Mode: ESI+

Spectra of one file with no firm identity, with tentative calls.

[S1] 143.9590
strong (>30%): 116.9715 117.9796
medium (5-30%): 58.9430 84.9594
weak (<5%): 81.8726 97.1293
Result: Likely inorganic or metal-containing ion.

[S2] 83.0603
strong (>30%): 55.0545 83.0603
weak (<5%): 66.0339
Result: Composition C4H7N2+; not identified further.

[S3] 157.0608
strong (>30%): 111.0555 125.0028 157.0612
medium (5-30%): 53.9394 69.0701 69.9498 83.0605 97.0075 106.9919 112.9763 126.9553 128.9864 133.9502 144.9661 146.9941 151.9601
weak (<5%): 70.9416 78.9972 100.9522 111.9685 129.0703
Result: Tentative composition C6H9N2O3+.

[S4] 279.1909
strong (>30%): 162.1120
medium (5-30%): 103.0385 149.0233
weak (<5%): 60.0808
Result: Tentative formulas, best first: C12H27N2O5+ 0.67. Under C12H27N2O5+: peaks explained: 162.1120 C7H16NO3+, 103.0385 C4H7O3+, 60.0808 C3H10N+.

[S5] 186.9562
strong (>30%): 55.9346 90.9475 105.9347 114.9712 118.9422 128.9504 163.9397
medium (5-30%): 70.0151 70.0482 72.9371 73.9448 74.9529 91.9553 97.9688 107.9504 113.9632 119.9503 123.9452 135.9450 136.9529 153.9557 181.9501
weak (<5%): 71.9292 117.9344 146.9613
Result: Likely inorganic or metal-containing ion.

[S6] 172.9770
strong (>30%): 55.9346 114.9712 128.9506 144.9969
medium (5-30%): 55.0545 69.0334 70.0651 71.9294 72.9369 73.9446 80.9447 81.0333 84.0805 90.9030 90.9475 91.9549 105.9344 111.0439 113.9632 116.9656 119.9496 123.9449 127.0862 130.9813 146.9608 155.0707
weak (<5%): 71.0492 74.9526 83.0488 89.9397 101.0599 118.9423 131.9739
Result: Likely inorganic or metal-containing ion.

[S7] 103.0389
strong (>30%): 60.0809 85.0282 [C4H5O2+ (H2O lost)] 103.0389 [C4H7O3+ (precursor)]
medium (5-30%): 57.0336 [C3H5O+ (CH2O2 lost)] 58.0654 69.9362 70.0758
weak (<5%): 52.9981 55.0544 61.9281
Result: Tentative composition C4H7O3+. The call may need more than this one scan.
Ranked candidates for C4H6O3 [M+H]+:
- Acetoacetic acid, CC(=O)CC(=O)O 0.19
- Succinic acid semialdehyde, O=CCCC(=O)O 0.07
- none of these 0.74

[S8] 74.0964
strong (>30%): 58.0654 [C3H8N+ (CH4 lost)] 74.0964 [C4H12N+ (precursor)]
medium (5-30%): 59.0732
weak (<5%): 70.0158
Result: Composition C4H12N+; not identified further. Likely class: Organonitrogen compounds.
Ranked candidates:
- Tetramethylammonium, C[N+](C)(C)C as [M]+ 0.30
- N,N-Dimethylethylamine, CCN(C)C as [M+H]+ 0.09
- none of these 0.61

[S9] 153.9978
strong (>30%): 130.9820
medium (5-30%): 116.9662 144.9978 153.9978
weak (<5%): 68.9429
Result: Likely inorganic or metal-containing ion.

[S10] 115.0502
strong (>30%): 70.0288 [C3H4NO+ (CH3NO lost)] 70.0652 115.0502 [C4H7N2O2+ (precursor)]
medium (5-30%): 55.9347 87.0552 [C3H7N2O+ (CO lost)] 97.0049
weak (<5%): 55.0546 69.0701 72.9373
Result: Ion C4H7N2O2+, likely [M+H]+ of C4H6N2O2; structure open.

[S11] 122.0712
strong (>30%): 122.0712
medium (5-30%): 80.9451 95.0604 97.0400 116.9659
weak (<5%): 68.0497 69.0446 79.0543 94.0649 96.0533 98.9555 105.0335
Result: Composition C6H8N3+; not identified further.

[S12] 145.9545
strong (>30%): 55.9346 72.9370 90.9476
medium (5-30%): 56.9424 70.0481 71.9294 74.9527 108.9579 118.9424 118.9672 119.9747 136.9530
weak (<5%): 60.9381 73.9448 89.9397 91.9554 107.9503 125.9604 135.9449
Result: Likely inorganic or metal-containing ion.

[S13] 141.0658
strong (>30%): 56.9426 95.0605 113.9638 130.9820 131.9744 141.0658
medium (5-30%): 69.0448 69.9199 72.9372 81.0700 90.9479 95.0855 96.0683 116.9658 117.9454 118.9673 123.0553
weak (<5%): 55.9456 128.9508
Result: Tentative composition C6H9N2O2+. Much of the strong signal is not assigned to this ion.

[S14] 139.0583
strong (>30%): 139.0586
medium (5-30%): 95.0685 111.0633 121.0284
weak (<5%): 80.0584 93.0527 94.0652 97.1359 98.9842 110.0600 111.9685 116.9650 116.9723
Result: Neutral losses: CO to 111.0633, CO2 to 95.0685, CH2O2 to 93.0527.

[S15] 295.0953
strong (>30%): 74.0238 [C2H4NO2+] 166.0536 [C5H12NO3S+ (C5H7NO3 lost)]
medium (5-30%): 56.0498 [C3H6N+] 84.0447 [C4H6NO+] 102.0550 [C4H8NO2+ (C6H11NO4S lost)] 130.0496 [C5H8NO3+ (C5H11NO3S lost)] 149.0272 [C5H9O3S+ (C5H10N2O3 lost)] 168.0658 [C8H10NO3+ (C2H9NO3S lost)] 194.1182 231.0974 [C9H15N2O5+ (CH4OS lost)] 295.0949 [C10H19N2O6S+ (precursor)]
weak (<5%): 193.9300 194.9603 214.0706 232.0640 [C9H14NO4S+ (CH5NO2 lost)]
Result: [M+H]+ of C10H18N2O6S; best candidate, uncertain: gamma-Glutamyl-methionine sulfoxide, C[S+]([O-])CCC(NC(=O)CCC(N)C(=O)O)C(=O)O.
Ranked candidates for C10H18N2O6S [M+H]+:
- gamma-Glutamyl-methionine sulfoxide, C[S+]([O-])CCC(NC(=O)CCC(N)C(=O)O)C(=O)O 0.54
- C[S+]([O-])CCC(NC(=O)C(N)CCC(=O)O)C(=O)O 0.04
- none of these 0.42
